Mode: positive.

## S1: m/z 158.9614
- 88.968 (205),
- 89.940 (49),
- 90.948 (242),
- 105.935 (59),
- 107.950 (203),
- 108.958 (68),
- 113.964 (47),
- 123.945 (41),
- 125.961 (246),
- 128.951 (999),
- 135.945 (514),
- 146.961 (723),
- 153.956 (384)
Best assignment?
Likely inorganic or metal-containing ion. tR 32 s.

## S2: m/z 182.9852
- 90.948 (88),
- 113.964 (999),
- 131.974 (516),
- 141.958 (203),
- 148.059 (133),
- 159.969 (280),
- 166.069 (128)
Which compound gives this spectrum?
Likely inorganic or metal-containing ion. A better scan would help confirm this. tR 33 s.

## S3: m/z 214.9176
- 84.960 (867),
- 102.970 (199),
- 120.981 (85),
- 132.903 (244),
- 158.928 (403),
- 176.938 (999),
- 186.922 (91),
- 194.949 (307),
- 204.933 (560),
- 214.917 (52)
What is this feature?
Likely inorganic or metal-containing ion. tR 34 s.

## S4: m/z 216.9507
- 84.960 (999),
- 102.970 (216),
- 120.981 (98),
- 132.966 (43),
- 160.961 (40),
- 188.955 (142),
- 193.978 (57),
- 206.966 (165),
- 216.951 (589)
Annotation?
Likely inorganic or metal-containing ion. tR 34 s.

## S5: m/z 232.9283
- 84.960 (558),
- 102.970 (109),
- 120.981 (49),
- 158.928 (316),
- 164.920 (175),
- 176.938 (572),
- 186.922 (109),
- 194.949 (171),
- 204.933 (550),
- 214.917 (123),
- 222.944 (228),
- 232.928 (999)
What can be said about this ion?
Likely inorganic or metal-containing ion. tR 35 s.

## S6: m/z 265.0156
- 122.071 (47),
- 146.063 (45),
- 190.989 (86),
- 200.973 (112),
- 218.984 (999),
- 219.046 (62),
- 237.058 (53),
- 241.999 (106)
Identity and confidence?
Likely metal adduct ion. tR 35 s.

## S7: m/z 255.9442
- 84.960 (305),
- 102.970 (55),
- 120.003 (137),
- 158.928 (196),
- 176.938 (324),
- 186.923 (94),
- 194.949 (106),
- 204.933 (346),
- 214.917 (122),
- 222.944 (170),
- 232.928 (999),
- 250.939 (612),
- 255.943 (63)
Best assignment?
Likely inorganic or metal-containing ion. tR 35 s.

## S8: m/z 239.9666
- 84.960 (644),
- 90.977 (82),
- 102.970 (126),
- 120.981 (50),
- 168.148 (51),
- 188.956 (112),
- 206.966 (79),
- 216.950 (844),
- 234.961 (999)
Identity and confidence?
Likely inorganic or metal-containing ion. tR 36 s.

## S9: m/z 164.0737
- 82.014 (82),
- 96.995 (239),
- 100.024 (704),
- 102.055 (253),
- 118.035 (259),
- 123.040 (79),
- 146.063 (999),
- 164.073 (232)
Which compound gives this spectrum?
[M]+ of C6H14NO2S, probably S-methylmethionine, C[S+](C)CCC(N)C(=O)O. A better scan would help confirm this. tR 36 s.
Peaks: 102.055 C4H8NO2+ from *CCC(N)C(=O)O | 146.063 C6H12NOS+ (loss of H2O) | 164.073 precursor
Possible structures for C6H14NO2S [M]+ (probability): S-methylmethionine, C[S+](C)CCC(N)C(=O)O, p=0.75 | something else, p=0.25

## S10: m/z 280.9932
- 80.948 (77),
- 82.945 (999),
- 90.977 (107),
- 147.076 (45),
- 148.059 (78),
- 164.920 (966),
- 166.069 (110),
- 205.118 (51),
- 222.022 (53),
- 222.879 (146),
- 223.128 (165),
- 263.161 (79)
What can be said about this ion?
Likely inorganic or metal-containing ion. A better scan would help confirm this. tR 36 s.

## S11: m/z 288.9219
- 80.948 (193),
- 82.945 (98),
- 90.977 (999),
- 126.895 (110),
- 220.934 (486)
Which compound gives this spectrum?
Likely inorganic or metal-containing ion. tR 37 s.

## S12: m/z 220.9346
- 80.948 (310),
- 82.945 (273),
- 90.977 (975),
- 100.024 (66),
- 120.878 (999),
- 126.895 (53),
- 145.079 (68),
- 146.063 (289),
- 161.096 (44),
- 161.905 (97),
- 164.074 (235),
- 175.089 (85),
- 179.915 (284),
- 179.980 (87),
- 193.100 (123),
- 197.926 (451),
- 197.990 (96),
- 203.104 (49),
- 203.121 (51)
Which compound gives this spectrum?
Likely inorganic or metal-containing ion. tR 37 s.

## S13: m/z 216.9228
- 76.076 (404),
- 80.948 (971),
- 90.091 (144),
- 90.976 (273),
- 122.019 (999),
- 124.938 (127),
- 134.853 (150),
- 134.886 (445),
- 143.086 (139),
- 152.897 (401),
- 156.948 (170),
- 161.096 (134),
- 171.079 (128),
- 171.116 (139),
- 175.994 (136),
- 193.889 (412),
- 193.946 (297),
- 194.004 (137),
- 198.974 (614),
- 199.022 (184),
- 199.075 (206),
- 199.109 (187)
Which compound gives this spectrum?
Likely inorganic or metal-containing ion. tR 37 s.

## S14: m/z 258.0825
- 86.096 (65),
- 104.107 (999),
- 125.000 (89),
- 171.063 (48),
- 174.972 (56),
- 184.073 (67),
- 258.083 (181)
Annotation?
Formula candidates: C7H16NO9+ (50% of fragment height). tR 38 s.

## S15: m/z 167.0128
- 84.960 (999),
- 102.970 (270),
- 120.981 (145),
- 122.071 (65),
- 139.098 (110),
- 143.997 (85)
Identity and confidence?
Likely inorganic or metal-containing ion. tR 39 s.

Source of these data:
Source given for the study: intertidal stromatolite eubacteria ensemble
Mass spectrometer: Q Exactive
This injection: material: pool water (dissolved organic matter); site: S8; setting: stromatolite barrage pool; method: C18 reverse phase, positive ESI, Q Exactive
Dataset: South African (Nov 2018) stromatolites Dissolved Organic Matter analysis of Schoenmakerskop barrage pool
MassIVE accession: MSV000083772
